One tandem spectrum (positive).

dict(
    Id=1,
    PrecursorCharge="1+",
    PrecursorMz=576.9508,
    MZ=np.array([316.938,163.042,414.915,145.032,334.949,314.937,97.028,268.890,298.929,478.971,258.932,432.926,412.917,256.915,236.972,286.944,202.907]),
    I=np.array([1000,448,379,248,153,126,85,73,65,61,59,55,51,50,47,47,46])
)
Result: Likely inorganic or metal-containing ion. RT 1.2 min.

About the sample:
Source: Amycolatopsis japonicum
Instrument: Orbitrap ID-X
Preparation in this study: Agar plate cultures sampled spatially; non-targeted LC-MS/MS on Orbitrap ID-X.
Setting: agar plate
Data set: Spatial Metabolomics of Amycolatopsis japonicum and different soil strain interactions
Keywords: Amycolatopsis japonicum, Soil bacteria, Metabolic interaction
